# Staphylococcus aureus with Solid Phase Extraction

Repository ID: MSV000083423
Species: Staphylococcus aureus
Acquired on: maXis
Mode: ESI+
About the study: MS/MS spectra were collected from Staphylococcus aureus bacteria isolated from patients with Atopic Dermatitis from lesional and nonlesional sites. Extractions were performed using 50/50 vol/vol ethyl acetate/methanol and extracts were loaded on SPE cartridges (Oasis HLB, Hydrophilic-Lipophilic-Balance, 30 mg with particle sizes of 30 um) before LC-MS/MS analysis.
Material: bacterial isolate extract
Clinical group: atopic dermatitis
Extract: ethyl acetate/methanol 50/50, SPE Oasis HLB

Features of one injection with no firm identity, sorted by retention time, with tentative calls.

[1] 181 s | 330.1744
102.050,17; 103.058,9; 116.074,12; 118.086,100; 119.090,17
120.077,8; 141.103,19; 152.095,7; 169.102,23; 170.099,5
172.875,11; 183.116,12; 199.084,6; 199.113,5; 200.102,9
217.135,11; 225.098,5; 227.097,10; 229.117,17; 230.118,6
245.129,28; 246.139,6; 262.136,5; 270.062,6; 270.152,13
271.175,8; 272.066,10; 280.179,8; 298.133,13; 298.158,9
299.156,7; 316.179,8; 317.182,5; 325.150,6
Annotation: Losses from the precursor: C2H4O2 to 270.152. Low-mass fragments fit 118.086 C5H12NO2+.

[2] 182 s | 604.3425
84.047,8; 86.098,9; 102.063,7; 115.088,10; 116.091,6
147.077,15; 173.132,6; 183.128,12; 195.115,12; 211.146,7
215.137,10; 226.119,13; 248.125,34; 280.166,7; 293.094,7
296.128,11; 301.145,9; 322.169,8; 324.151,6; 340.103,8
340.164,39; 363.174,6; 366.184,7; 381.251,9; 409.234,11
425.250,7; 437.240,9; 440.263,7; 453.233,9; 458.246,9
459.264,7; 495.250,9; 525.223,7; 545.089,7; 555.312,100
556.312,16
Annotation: Best ion formula, uncertain: C29H46N7O7+. The call may need more than this one scan. Estimated probability 0.59.
Fragment ions: 86.098 = C5H12N+ | 115.088 = C5H11N2O+ | 147.077 = C5H11N2O3+ | 173.132 = C13H17+ | 195.115 = C15H15+ | 211.146 = C16H19+ | 215.137 = C10H19N2O3+ | 226.119 = C10H16N3O3+ | 293.094 = C22H13O+ | 363.174 = C16H23N6O4+

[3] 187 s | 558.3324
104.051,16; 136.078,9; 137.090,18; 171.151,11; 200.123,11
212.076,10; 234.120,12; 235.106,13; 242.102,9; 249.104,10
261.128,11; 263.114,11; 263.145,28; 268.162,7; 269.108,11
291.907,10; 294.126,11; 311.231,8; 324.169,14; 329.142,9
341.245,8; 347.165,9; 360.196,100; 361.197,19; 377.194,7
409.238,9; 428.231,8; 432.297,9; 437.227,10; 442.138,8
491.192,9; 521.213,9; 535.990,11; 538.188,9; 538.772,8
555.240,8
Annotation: Tentatively CC(C)C(N)C(=O)NC(C(=O)N1CCCC1C(=O)N1CCCC1C(=O)NC(Cc1ccccc1)C(=O)O)C(C)C or a related isomer (C29H43N5O6, [M+H]+). A better scan would help confirm this. Estimated probability 0.67.
Fragment ions: 212.076 = C7H10N5O3+ | 234.120 = C7H16N5O4+ | 235.106 = C12H15N2O3+ | 249.104 = C16H13N2O+ | 261.128 = C19H17O+ | 263.114 = C12H15N4O3+ | 263.145 = C12H23O6+ | 269.108 = C19H13N2+ | 311.231 = C17H31N2O3+ | 329.142 = C13H21N4O6+ | 377.194 = C21H29O6+
Possible structures for C29H43N5O6 [M+H]+ (probability): 0.67 CC(C)C(N)C(=O)NC(C(=O)N1CCCC1C(=O)N1CCCC1C(=O)NC(Cc1ccccc1)C(=O)O)C(C)C | 0.33 none of these

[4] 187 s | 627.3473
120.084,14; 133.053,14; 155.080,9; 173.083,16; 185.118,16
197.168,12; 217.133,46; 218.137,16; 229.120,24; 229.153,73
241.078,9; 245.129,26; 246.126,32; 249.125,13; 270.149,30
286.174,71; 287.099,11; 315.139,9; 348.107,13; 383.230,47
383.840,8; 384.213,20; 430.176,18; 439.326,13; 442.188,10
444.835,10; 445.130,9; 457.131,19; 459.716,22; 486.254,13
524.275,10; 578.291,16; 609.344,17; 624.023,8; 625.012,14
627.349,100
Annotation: C32H47N6O7+; most likely C32H46N6O7 as [M+H]+. No structure assigned. Estimated probability 0.75.
Fragment ions: 155.080 = C7H11N2O2+ | 185.118 = C10H17O3+ | 217.133 = C13H17N2O+ | 229.153 = C11H21N2O3+ | 246.126 = C18H16N+ | 270.149 = C17H20NO2+ | 348.107 = C17H18NO7+ | 442.188 = C24H28NO7+ | 486.254 = C26H36N3O6+ | 524.275 = C29H38N3O6+ | 578.291 = C31H40N5O6+ loss of CH7NO | 627.349 = precursor
Possible structures for C32H46N6O7 [M+H]+ (probability): 0.43 Isoleucine, L-prolyl-phenylalanyl-prolylglycyl-prolyl-, CCC(C)C(NC(=O)C1CCCN1C(=O)CNC(=O)C1CCCN1C(=O)C(Cc1ccccc1)NC(=O)C1CCCN1)C(=O)O | 0.57 none of these

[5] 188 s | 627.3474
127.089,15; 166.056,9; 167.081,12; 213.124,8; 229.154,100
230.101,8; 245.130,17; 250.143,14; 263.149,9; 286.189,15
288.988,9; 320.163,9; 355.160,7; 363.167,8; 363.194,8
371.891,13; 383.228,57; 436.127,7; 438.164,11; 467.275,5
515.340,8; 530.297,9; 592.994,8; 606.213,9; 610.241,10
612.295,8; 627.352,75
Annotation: Tentatively Isoleucine, L-prolyl-phenylalanyl-prolylglycyl-prolyl-, CCC(C)C(NC(=O)C1CCCN1C(=O)CNC(=O)C1CCCN1C(=O)C(Cc1ccccc1)NC(=O)C1CCCN1)C(=O)O or a related isomer (C32H46N6O7, [M+H]+). A better scan would help confirm this. Estimated probability 0.63.
Fragment ions: 167.081 = C8H11N2O2+ | 213.124 = C10H17N2O3+ | 229.154 = C11H21N2O3+ | 250.143 = C14H20NO3+ | 320.163 = C21H22NO2+ | 438.164 = C23H24N3O6+ | 530.297 = C27H40N5O6+ loss of C5H7NO | 627.352 = precursor
Possible structures for C32H46N6O7 [M+H]+ (probability): 0.63 Isoleucine, L-prolyl-phenylalanyl-prolylglycyl-prolyl-, CCC(C)C(NC(=O)C1CCCN1C(=O)CNC(=O)C1CCCN1C(=O)C(Cc1ccccc1)NC(=O)C1CCCN1)C(=O)O | 0.37 none of these

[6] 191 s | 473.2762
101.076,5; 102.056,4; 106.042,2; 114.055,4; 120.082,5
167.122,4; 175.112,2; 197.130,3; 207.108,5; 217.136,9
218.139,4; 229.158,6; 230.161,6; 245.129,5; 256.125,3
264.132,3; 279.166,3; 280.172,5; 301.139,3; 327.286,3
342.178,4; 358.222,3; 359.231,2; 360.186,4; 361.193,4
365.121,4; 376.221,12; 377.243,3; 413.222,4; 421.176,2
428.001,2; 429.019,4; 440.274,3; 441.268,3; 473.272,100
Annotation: C25H37N4O5+; most likely C25H36N4O5 as [M+H]+. No structure assigned. Class: Polypeptides. A better scan would help confirm this. Estimated probability 0.89.
Fragment ions: 102.056 = C4H8NO2+ | 114.055 = C5H8NO2+ | 120.082 = C8H10N+ | 175.112 = C12H15O+ | 197.130 = C15H17+ | 207.108 = C6H15N4O4+ | 229.158 = C16H21O+ | 245.129 = C14H17N2O2+ | 264.132 = C13H18N3O3+ | 279.166 = C10H23N4O5+ | 301.139 = C18H21O4+ | 342.178 = C19H24N3O3+ | 361.193 = C23H25N2O2+ | 376.221 = C20H30N3O4+ loss of C5H7NO | 377.243 = C21H33N2O4+ loss of C4H4N2O | 473.272 = precursor
Possible structures for C25H36N4O5 [M+H]+ (probability): 0.15 CCC(C)C(NC(=O)C1CCCN1C(=O)C(Cc1ccccc1)NC(=O)C1CCCN1)C(=O)O (in silico) | 0.03 CC(C)CC(NC(=O)C1CCCN1C(=O)C(Cc1ccccc1)NC(=O)C1CCCN1)C(=O)O (in silico) | 0.82 none of these

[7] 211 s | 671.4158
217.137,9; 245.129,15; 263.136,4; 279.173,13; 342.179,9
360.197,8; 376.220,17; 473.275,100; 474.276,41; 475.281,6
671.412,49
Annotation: Tentatively CC(C)CC(NC(=O)C(Cc1ccccc1)NC(=O)C1CCCN1C(=O)C1CCCN1C(=O)C(NC(=O)C(N)C(C)C)C(C)C)C(=O)O or a related isomer (C35H54N6O7, [M+H]+). Estimated probability 0.57.
Fragment ions: 279.173 = C20H23O+ | 671.412 = precursor
Possible structures for C35H54N6O7 [M+H]+ (probability): 0.57 CC(C)CC(NC(=O)C(Cc1ccccc1)NC(=O)C1CCCN1C(=O)C1CCCN1C(=O)C(NC(=O)C(N)C(C)C)C(C)C)C(=O)O | 0.05 CCC(C)C(NC(=O)C(Cc1ccccc1)NC(=O)C1CCCN1C(=O)C1CCCN1C(=O)C(NC(=O)C(N)C(C)C)C(C)C)C(=O)O (in silico) | 0.38 none of these

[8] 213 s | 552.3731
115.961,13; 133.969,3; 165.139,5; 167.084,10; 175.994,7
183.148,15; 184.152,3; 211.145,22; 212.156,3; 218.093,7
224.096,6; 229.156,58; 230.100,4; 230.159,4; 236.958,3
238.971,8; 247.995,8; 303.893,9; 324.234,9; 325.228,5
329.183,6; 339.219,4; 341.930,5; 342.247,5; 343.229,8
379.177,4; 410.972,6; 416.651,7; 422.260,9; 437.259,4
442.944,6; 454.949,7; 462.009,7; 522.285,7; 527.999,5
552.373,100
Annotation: C28H50N5O6+; most likely C28H49N5O6 as [M+H]+. No structure assigned. A better scan would help confirm this. Estimated probability 0.88.
Fragment ions: 165.139 = C10H17N2+ | 167.084 = C13H11+ | 175.994 = C3H2N3O6+ | 183.148 = C10H19N2O+ | 218.093 = C11H12N3O2+ | 224.096 = C5H14N5O5+ | 324.234 = C15H34NO6+ | 329.183 = C14H25N4O5+ | 342.247 = C16H32N5O3+ | 422.260 = C22H36N3O5+ | 437.259 = C23H37N2O6+ | 552.373 = precursor
Possible structures for C28H49N5O6 [M+H]+ (probability): 0.13 CCC(C)C(N)C(=O)N1CCCC1C(=O)NC(C(=O)N1CCCC1C(=O)NC(C(=O)O)C(C)CC)C(C)CC (in silico) | 0.04 CC(C)CC(N)C(=O)N1CCCC1C(=O)NC(CC(C)C)C(=O)N1CCCC1C(=O)NC(CC(C)C)C(=O)O | 0.83 none of these

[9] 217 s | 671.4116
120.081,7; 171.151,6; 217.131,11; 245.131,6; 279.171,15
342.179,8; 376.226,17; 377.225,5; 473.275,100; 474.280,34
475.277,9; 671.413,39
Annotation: Tentatively CC(C)CC(NC(=O)C(Cc1ccccc1)NC(=O)C1CCCN1C(=O)C1CCCN1C(=O)C(NC(=O)C(N)C(C)C)C(C)C)C(=O)O or a related isomer (C35H54N6O7, [M+H]+). Estimated probability 0.56.
Fragment ions: 120.081 = C8H10N+ | 245.131 = C19H17+ | 671.413 = precursor
Possible structures for C35H54N6O7 [M+H]+ (probability): 0.56 CC(C)CC(NC(=O)C(Cc1ccccc1)NC(=O)C1CCCN1C(=O)C1CCCN1C(=O)C(NC(=O)C(N)C(C)C)C(C)C)C(=O)O | 0.05 CCC(C)C(NC(=O)C(Cc1ccccc1)NC(=O)C1CCCN1C(=O)C1CCCN1C(=O)C(NC(=O)C(N)C(C)C)C(C)C)C(=O)O (in silico) | 0.39 none of these

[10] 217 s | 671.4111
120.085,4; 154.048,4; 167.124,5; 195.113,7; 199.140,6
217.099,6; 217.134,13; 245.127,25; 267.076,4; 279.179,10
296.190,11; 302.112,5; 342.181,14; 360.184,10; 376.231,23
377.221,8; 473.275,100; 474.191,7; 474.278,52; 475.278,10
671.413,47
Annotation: Best ion formula, uncertain: C35H55N6O7+. Estimated probability 0.65.
Fragment ions: 195.113 = C10H15N2O2+ | 217.134 = C13H17N2O+ | 245.127 = C14H17N2O2+ | 267.076 = C15H11N2O3+ | 296.190 = C10H26N5O5+ | 302.112 = C15H16N3O4+ | 671.413 = precursor
Possible structures for C35H54N6O7 [M+H]+ (probability): 0.21 CC(C)CC(NC(=O)C(Cc1ccccc1)NC(=O)C1CCCN1C(=O)C1CCCN1C(=O)C(NC(=O)C(N)C(C)C)C(C)C)C(=O)O | 0.79 none of these

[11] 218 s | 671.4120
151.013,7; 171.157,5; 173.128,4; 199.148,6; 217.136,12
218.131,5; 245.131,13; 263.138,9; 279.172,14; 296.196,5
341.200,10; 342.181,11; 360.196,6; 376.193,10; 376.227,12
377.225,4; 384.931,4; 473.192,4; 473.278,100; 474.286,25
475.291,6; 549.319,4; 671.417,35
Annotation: Tentatively CC(C)CC(NC(=O)C(Cc1ccccc1)NC(=O)C1CCCN1C(=O)C1CCCN1C(=O)C(NC(=O)C(N)C(C)C)C(C)C)C(=O)O or a related isomer (C35H54N6O7, [M+H]+). Estimated probability 0.54.
Fragment ions: 173.128 = C8H17N2O2+ | 199.148 = C15H19+ | 245.131 = C19H17+ | 263.138 = C14H19N2O3+ | 296.196 = C15H26N3O3+ | 360.196 = C24H26NO2+ | 473.278 = C25H37N4O5+ | 671.417 = precursor
Possible structures for C35H54N6O7 [M+H]+ (probability): 0.54 CC(C)CC(NC(=O)C(Cc1ccccc1)NC(=O)C1CCCN1C(=O)C1CCCN1C(=O)C(NC(=O)C(N)C(C)C)C(C)C)C(=O)O | 0.05 CCC(C)C(NC(=O)C(Cc1ccccc1)NC(=O)C1CCCN1C(=O)C1CCCN1C(=O)C(NC(=O)C(N)C(C)C)C(C)C)C(=O)O (in silico) | 0.41 none of these

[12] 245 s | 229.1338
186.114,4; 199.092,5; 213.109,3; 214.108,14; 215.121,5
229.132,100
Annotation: Best ion formula, uncertain: C14H17N2O+. Estimated probability 0.62.
Possible structures for C14H16N2O [M+H]+ (probability): 0.48 7-methoxy-1,2,3,4-tetrahydroacridin-9-amine, COc1ccc2nc3c(c(N)c2c1)CCCC3 | 0.52 none of these

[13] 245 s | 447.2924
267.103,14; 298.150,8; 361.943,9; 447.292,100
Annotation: Best ion formula, uncertain: C21H44NaO8+. Another ion of the same compound would help confirm this.

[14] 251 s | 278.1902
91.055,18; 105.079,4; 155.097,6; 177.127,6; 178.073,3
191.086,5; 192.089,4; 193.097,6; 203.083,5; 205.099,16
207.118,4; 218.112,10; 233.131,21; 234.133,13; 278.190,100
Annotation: The ion is C20H24N+. A better scan would help confirm this. Estimated probability 0.96.
Fragment ions: 91.055 = C7H7+ | 191.086 = C15H11+ loss of C5H13N | 205.099 = C16H13+ loss of C4H11N | 207.118 = C16H15+ loss of C4H9N | 233.131 = C18H17+ loss of C2H7N | 278.190 = precursor

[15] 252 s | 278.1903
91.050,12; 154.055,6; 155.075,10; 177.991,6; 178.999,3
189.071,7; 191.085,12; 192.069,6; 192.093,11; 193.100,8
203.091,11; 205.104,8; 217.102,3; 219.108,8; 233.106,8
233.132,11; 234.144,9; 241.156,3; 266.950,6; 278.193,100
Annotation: Best ion formula, uncertain: C20H24N+.

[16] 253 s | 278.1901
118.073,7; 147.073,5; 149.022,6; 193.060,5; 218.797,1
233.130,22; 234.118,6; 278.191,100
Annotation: The ion is C20H24N+. A better scan would help confirm this.
